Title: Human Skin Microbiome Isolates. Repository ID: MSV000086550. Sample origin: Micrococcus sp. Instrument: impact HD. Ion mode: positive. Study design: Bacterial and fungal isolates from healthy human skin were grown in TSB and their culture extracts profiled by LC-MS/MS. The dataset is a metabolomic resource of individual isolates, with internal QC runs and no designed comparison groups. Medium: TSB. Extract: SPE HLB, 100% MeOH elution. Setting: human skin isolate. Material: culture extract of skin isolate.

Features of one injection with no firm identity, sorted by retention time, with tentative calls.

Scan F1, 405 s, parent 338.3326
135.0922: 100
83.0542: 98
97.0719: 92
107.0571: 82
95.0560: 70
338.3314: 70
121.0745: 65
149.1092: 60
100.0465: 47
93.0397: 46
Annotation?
Low-mass fragments fit 135.0922 C8H11N2+. No confident formula. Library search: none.

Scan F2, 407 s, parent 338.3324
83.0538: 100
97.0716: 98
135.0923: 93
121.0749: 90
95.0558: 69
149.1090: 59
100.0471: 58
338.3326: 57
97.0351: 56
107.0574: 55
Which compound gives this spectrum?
No confident formula. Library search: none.

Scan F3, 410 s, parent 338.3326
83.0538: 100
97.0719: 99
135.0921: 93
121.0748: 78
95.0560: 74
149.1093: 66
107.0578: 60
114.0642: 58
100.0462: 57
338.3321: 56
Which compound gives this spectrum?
Low-mass fragments fit 135.0921 C8H11N2+. No confident formula. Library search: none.

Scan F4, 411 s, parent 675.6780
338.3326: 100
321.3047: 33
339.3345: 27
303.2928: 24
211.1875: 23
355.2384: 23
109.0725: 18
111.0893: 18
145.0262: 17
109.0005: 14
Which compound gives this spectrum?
No confident formula. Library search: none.

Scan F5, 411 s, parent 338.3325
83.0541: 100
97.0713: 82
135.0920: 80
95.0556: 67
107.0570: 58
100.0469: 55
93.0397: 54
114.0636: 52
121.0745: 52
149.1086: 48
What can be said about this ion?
Low-mass fragments fit 135.0920 C8H11N2+. No confident formula. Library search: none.

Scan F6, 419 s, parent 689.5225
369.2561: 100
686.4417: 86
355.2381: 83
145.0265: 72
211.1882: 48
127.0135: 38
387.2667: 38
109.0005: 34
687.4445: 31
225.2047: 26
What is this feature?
No confident formula. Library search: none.

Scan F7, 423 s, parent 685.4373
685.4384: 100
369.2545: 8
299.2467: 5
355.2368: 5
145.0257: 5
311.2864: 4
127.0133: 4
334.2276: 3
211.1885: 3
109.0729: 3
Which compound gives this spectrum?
Tentative composition C37H67O7P2+. A better scan would help confirm this.

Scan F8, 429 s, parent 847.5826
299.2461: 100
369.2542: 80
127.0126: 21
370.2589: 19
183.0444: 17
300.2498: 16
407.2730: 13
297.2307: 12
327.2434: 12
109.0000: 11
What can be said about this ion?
No confident formula. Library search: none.

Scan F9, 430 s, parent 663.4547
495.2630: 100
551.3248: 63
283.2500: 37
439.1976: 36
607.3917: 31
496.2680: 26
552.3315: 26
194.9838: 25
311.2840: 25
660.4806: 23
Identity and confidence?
Tentatively Tris(2,4-di-tert-butylphenyl)phosphate, CC(C)(C)c1ccc(OP(=O)(Oc2ccc(C(C)(C)C)cc2C(C)(C)C)Oc2ccc(C(C)(C)C)cc2C(C)(C)C)c(C(C)(C)C)c1 (C42H63O4P, [M+H]+).

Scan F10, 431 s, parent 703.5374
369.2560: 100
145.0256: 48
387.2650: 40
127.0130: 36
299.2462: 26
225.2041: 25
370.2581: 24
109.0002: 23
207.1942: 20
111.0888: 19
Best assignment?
No confident formula. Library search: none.

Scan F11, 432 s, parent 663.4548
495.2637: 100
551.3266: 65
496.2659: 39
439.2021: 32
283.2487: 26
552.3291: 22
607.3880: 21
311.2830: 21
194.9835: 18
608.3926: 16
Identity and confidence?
Likely Tris(2,4-di-tert-butylphenyl)phosphate, CC(C)(C)c1ccc(OP(=O)(Oc2ccc(C(C)(C)C)cc2C(C)(C)C)Oc2ccc(C(C)(C)C)cc2C(C)(C)C)c(C(C)(C)C)c1 (C42H63O4P, [M+H]+).

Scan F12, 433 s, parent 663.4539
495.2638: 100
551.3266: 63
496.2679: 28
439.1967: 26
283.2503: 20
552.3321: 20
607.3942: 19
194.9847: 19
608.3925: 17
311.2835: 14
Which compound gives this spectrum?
The ion is C42H64O4P+. A better scan would help confirm this.

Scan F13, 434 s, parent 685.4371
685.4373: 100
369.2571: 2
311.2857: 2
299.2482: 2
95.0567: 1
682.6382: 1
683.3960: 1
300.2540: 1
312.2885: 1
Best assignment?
Tentative composition C37H67O7P2+. A better scan would help confirm this.

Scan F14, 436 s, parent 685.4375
685.4365: 100 = C37H67O7P2+ precursor
311.2853: 2
369.2566: 1
198.9554: 1 = C3H5O6P2+
299.2476: 1
297.2698: 1
510.4554: 1
682.6288: 1
Annotation?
Tentative composition C37H67O7P2+. A better scan would help confirm this. Confidence 0.88.

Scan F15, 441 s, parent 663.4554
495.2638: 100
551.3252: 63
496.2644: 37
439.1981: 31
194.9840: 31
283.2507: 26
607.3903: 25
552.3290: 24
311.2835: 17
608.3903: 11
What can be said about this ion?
The ion is C42H64O4P+. A better scan would help confirm this.

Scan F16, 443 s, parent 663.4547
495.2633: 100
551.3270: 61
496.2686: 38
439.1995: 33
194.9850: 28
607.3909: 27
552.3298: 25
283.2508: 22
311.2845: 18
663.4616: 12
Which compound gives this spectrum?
The ion is C42H64O4P+. A better scan would help confirm this.

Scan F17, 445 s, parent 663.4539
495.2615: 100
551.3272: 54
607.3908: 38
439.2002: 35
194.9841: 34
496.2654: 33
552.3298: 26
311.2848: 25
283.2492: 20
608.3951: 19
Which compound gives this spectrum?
The ion is C42H64O4P+. A better scan would help confirm this.

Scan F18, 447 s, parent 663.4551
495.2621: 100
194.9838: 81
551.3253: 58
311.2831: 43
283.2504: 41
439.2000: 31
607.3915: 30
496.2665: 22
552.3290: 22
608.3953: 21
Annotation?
Tentative composition C42H64O4P+.

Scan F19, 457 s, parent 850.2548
355.0606: 100
356.0601: 37 = C14H14NO10+
371.0936: 34
299.0510: 33
359.0188: 30
429.0843: 22 = C24H15NO7+•
357.0594: 20 = C18H13O8+
284.9964: 15 = C6H7NO12+•
223.0475: 14 = C10H9NO5+•
372.0940: 12
Best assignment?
Tentative composition C42H44NO18+. This ion alone may not settle the call. Confidence 0.76.

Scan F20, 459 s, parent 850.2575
355.0614: 100
356.0610: 40 = C14H14NO10+
359.0198: 37
371.0945: 34
299.0503: 32
429.0860: 24 = C14H21O15+
223.0462: 19
357.0598: 16 = C18H13O8+
284.9969: 16 = C6H7NO12+•
430.0813: 13 = C13H20NO15+
What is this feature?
Tentative composition C42H44NO18+. This ion alone may not settle the call. Confidence 0.78.

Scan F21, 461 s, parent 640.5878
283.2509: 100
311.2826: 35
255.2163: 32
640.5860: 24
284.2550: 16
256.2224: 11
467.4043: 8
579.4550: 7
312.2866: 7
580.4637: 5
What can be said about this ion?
Tentative composition C39H78NO5+. Confidence 0.69.

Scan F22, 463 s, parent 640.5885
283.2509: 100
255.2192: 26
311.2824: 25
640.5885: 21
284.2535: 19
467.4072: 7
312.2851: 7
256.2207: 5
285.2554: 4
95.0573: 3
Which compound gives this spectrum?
Tentative composition C39H78NO5+. Confidence 0.69.

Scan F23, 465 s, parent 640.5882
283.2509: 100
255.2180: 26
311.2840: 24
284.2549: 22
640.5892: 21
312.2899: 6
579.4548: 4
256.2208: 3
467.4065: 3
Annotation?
Tentative composition C39H78NO5+. Confidence 0.69.

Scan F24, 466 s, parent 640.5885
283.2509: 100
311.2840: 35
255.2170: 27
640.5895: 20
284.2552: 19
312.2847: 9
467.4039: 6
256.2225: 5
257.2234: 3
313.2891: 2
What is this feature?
Tentative composition C39H78NO5+. Confidence 0.69.

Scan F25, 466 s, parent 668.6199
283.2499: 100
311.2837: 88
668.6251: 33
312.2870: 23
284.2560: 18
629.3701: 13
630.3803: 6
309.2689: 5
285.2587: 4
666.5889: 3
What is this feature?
Tentative composition C41H82NO5+. This spectrum alone may not be enough to confirm it.

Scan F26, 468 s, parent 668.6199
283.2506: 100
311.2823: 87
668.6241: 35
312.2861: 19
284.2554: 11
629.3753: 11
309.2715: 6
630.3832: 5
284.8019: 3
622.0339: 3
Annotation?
Formula candidates: C41H82NO5+, score 0.36. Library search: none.

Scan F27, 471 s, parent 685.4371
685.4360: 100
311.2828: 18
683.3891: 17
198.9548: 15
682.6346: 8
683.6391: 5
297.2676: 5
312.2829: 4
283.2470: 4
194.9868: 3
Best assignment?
The ion is C42H63NaO4P+. This ion alone may not settle the call.

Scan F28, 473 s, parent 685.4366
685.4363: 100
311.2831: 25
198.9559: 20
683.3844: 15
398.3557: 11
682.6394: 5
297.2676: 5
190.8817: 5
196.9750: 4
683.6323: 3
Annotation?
The ion is C42H63NaO4P+. This ion alone may not settle the call.

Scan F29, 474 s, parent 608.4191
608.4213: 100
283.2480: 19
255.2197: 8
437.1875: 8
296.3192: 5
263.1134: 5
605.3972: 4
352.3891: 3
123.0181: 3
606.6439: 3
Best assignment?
Tentative composition C31H64NO6P2+. A better scan would help confirm this.

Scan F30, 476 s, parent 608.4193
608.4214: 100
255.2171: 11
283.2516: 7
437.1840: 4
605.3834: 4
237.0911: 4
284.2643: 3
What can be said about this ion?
Tentative composition C31H64NO6P2+. A better scan would help confirm this.
